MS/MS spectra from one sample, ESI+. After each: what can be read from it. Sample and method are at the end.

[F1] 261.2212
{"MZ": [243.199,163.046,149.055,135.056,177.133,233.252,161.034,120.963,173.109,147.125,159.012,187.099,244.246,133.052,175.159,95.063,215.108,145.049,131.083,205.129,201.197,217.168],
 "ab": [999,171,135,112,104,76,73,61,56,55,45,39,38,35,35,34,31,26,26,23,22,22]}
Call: Tentative composition C18H29O+. This scan alone may not settle the call. Much of the strong signal is not assigned to this ion. Retention time: 20.3 min.

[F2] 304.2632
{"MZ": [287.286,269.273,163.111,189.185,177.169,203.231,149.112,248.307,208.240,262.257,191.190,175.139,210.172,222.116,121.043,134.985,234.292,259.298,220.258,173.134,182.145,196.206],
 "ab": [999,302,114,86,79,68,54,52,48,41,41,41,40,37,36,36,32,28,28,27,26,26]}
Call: Tentative composition C20H34NO+. Much of the strong signal is not assigned to this ion. Retention time: 20.3 min.

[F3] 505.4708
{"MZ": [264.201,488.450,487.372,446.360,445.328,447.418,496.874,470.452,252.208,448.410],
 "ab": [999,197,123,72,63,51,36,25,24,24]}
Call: Tentative composition C30H62N2NaO2+. This ion alone may not settle the call. Much of the strong signal is not assigned to this ion. Retention time: 20.3 min.

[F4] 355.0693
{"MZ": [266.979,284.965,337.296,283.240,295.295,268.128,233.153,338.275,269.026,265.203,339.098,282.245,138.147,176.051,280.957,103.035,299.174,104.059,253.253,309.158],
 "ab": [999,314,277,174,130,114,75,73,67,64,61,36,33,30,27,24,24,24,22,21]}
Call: Reads as siloxane background ion. This scan alone may not settle the call. (p = 0.93). Retention time: 20.4 min.

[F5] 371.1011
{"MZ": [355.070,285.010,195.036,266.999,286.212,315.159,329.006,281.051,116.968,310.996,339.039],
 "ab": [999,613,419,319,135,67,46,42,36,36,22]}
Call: Reads as siloxane background ion. (p = 0.95). Retention time: 20.4 min.

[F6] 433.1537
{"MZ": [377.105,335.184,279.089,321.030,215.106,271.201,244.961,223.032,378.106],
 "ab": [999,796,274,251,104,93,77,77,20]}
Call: Formula candidates: C20H25N4O5S+, score 0.60. The first would be C20H24N4O5S as [M+H]+. Under C20H25N4O5S+: main product ions: 321.030 C12H9N4O5S+, 223.032 C13H7N2S+, 215.106 C14H15O2+. Retention time: 20.5 min.

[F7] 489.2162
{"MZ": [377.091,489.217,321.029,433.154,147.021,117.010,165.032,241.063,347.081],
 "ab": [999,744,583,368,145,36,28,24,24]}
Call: Formula candidates: C23H39O7P2+, score 0.34; C28H35NaO4P+, score 0.10. Losses from the precursor: C4H8 to 433.154. Retention time: 20.6 min.

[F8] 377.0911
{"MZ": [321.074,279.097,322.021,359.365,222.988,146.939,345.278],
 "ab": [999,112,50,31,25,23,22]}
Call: Likely calcium adduct ion: CaC17H21O7+. This scan alone may not settle the call. (p = 0.77). Retention time: 20.6 min.

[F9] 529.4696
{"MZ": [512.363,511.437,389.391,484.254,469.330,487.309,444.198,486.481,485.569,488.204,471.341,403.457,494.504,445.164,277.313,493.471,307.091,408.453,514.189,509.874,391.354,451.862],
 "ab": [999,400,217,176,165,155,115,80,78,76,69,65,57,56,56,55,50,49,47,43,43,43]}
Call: Tentative composition C32H62N2NaO2+. This ion alone may not settle the call. Much of the strong signal is not assigned to this ion. Retention time: 20.7 min.

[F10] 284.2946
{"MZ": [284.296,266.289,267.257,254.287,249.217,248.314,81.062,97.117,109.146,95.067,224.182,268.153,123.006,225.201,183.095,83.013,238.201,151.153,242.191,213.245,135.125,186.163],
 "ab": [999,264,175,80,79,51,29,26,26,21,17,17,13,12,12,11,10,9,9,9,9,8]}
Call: Tentative composition C18H38NO+. Retention time: 20.8 min.

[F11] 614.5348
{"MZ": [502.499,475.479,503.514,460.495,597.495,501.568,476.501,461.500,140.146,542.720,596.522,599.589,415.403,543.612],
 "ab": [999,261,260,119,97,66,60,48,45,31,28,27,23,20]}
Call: Formula candidates: C36H72NO6+, score 0.33. Retention time: 20.8 min.

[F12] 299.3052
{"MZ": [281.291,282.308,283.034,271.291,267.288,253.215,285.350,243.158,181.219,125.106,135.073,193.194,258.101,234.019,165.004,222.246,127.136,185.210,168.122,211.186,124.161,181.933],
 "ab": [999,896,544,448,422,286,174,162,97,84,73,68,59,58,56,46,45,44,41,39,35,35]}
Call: Tentative composition C18H39N2O+. This scan alone may not settle the call. Retention time: 20.9 min.

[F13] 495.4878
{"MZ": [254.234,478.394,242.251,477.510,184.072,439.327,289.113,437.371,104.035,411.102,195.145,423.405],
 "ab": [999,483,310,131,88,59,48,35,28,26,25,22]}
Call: Tentative composition C31H63N2O2+. This scan alone may not settle the call. (p = 0.79). Retention time: 21.0 min.
Candidates for C31H62N2O2 [M+H]+, with the chance of each: 0.17 N-[(pentadecanoylamino)methyl]pentadecanamide, CCCCCCCCCCCCCCC(=O)NCNC(=O)CCCCCCCCCCCCCC; 0.83 not listed

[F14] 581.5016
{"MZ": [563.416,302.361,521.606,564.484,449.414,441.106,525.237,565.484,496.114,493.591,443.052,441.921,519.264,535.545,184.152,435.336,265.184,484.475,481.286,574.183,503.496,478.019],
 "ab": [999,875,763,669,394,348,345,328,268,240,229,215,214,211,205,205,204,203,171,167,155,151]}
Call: Tentative composition C36H66N2NaO2+. This ion alone may not settle the call. Retention time: 21.2 min.

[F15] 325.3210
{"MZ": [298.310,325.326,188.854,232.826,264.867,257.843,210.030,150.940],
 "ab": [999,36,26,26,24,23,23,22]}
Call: Tentative composition C20H41N2O+. (p = 0.71). Retention time: 21.2 min.
Assigned peaks: 298.310 C19H40NO+ (loss of HCN)

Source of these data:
Organism: Homo sapiens
MS platform: LTQ Orbitrap Velos
Sample metadata: treatment: MERS-CoV delta4b mutant infection; time: 3 hours; method: lipidomics, positive mode; material: Calu-3 2B4 cells
Study: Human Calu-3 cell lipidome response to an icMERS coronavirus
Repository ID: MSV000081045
